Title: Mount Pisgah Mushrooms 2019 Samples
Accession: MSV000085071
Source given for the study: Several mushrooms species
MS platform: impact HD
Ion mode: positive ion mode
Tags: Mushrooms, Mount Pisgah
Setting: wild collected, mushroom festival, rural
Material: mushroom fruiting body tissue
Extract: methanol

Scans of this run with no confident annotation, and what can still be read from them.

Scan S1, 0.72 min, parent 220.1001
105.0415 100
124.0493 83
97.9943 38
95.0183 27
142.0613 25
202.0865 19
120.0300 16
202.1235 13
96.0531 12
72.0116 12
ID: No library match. No confident formula.

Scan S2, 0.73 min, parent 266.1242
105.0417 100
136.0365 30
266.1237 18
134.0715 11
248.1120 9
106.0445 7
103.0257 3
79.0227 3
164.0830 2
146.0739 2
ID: Ion formula probably C10H20NO7+. This spectrum alone may not be enough to confirm it. Confidence 0.59.
Peaks: m/z 266.1237 precursor; m/z 248.1120 C10H18NO6+ (loss of H2O)

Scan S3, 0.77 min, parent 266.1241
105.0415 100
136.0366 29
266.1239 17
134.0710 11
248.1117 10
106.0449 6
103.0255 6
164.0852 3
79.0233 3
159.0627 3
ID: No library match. Candidate ion formulas, none certain: C10H20NO7+ (score 0.85, explains 52%). The first would be C10H19NO7 as [M+H]+.

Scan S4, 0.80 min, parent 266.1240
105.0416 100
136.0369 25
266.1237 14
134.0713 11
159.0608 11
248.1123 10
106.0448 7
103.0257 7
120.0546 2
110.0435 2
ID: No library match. Candidate ion formulas, none certain: C10H20NO7+ (score 0.80, explains 47%). The first would be C10H19NO7 as [M+H]+. Losses from the precursor: H2O to 248.1123.

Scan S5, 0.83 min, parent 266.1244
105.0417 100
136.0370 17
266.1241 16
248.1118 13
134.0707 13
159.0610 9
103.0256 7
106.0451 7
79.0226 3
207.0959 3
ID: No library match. Candidate ion formulas, none certain: C10H20NO7+ (score 0.80, explains 43%). The first would be C10H19NO7 as [M+H]+.

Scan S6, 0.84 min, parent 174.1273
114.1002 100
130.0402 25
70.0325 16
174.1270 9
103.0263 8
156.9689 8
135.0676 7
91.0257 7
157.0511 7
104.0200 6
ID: Ion formula probably C12H16N+. This scan alone may not settle the call. Much of the strong signal is not assigned to this ion.

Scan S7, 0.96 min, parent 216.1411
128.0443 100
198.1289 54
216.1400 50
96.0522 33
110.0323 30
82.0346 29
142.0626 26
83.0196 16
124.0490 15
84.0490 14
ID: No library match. No confident formula. Losses from the precursor: H2O to 198.1289.

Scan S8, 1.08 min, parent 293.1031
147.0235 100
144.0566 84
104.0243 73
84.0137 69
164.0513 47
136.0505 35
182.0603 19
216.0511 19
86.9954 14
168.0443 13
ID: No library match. No confident formula.

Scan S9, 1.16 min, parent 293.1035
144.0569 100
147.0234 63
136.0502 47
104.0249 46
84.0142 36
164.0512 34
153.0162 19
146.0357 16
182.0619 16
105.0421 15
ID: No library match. No confident formula.

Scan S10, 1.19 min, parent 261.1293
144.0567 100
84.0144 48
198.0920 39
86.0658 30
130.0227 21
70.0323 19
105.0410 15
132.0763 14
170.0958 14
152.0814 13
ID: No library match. No confident formula.

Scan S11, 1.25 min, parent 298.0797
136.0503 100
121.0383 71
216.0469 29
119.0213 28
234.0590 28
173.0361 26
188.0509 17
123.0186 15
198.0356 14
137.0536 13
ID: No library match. Candidate ion formulas, none certain: C10H12N5O6+ (score 0.10, explains 61%). Small ions: 123.0186 C5H3N2O2+.

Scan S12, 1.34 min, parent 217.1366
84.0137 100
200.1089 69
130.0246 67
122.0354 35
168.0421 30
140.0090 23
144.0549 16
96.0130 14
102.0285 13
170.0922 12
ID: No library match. No confident formula. Losses from the precursor: NH3 to 200.1089.

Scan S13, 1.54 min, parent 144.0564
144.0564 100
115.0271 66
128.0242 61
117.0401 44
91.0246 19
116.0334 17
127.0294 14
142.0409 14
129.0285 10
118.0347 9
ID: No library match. No confident formula. Losses from the precursor: NH3 to 127.0294.

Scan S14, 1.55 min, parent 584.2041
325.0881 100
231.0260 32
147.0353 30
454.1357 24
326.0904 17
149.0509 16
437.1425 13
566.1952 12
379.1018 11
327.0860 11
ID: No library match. Candidate ion formulas, none certain: C27H35N3NaO8S+ (score 0.08, explains 100%).

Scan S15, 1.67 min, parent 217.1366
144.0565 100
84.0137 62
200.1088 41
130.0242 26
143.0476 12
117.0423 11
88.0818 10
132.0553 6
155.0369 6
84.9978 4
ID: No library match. No confident formula. Losses from the precursor: NH3 to 200.1088.

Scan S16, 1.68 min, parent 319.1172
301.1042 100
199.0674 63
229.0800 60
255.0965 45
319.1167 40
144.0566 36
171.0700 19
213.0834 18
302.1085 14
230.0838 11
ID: Reads as calcium adduct ion (CaC15H23N2OS+). Confidence 0.57.

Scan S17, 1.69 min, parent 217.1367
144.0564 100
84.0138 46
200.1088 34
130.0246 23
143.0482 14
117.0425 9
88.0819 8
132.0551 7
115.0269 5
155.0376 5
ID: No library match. No confident formula. Losses from the precursor: NH3 to 200.1088.

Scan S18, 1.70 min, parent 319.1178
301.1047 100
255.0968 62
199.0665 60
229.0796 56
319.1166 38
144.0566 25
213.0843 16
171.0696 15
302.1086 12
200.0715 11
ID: Reads as calcium adduct ion (CaC15H23N2OS+). Confidence 0.57.

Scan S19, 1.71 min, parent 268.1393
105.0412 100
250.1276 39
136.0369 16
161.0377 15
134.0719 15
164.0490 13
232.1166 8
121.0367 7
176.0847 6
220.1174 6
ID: Tentatively voglibose, OCC(CO)NC1CC(O)(CO)C(O)C(O)C1O (C10H21NO7, [M+H]+). Confidence 0.61.
Structure candidates for C10H21NO7 [M+H]+, most likely first: voglibose, OCC(CO)NC1CC(O)(CO)C(O)C(O)C1O (0.61); other (0.39)
Peaks: m/z 250.1276 C10H20NO6+ (loss of H2O); m/z 220.1174 C9H18NO5+ (loss of CH4O2); m/z 134.0719 C9H10O+•

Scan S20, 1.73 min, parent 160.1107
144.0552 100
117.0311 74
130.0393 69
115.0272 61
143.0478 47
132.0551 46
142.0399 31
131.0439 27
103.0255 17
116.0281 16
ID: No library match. No confident formula.

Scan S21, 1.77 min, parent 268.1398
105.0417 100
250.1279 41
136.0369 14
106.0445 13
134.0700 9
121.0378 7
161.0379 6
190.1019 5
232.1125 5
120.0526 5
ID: Tentatively voglibose, OCC(CO)NC1CC(O)(CO)C(O)C(O)C1O (C10H21NO7, [M+H]+). Confidence 0.61.
Structure candidates for C10H21NO7 [M+H]+, most likely first: voglibose, OCC(CO)NC1CC(O)(CO)C(O)C(O)C1O (0.61); other (0.39)
Peaks: m/z 250.1279 C10H20NO6+ (loss of H2O)

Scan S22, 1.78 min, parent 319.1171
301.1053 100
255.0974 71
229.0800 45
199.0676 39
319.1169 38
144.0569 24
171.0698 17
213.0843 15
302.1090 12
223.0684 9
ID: Reads as calcium adduct ion (CaC15H23N2OS+). Confidence 0.57.

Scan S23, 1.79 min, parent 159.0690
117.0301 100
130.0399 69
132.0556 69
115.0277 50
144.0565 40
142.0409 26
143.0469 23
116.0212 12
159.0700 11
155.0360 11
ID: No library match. No confident formula. Losses from the precursor: NH3 to 142.0409.

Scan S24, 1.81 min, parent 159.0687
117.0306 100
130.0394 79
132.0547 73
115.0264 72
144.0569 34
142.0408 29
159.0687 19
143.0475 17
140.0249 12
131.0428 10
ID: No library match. No confident formula. Losses from the precursor: NH3 to 142.0408.

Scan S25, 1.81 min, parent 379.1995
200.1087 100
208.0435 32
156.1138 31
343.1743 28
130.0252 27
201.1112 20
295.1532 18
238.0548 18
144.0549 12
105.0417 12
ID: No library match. No confident formula.

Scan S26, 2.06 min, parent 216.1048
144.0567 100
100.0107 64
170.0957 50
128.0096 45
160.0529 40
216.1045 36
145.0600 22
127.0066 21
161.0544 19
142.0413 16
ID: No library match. No confident formula.

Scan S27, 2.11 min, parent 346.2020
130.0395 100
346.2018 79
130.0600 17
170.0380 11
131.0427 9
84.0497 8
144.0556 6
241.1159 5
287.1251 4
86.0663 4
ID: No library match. No confident formula. Small ions: 130.0395 C7H4N3+.

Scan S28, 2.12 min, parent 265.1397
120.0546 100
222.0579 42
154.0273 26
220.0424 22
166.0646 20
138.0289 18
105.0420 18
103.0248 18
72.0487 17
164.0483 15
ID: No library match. No confident formula. Small ions: 138.0289 C5H4N3O2+.

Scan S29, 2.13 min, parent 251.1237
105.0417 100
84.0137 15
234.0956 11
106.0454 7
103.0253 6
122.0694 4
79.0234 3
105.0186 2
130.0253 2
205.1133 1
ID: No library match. Candidate ion formulas, none certain: C9H19N2O6+ (score 0.28, explains 47%). Losses from the precursor: NH3 to 234.0956.

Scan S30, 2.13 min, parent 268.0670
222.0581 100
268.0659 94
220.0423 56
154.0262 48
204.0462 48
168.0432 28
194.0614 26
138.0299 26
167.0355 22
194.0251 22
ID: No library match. No confident formula.

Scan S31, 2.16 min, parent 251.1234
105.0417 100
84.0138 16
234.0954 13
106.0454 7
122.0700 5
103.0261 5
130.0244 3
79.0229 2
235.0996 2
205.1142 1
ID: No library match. Candidate ion formulas, none certain: C9H19N2O6+ (score 0.24, explains 39%). Losses from the precursor: NH3 to 234.0954.

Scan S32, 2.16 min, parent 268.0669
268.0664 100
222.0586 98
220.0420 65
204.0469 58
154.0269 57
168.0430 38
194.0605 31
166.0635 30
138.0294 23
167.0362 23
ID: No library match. No confident formula. Small ions: 138.0294 C5H4N3O2+.

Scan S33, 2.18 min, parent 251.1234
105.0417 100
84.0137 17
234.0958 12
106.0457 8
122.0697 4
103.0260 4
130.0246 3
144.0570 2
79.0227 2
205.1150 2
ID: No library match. Candidate ion formulas, none certain: C9H19N2O6+ (score 0.24, explains 35%). Losses from the precursor: NH3 to 234.0958.

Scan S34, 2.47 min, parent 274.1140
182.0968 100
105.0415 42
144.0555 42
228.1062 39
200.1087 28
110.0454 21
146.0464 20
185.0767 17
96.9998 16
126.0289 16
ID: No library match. No confident formula.
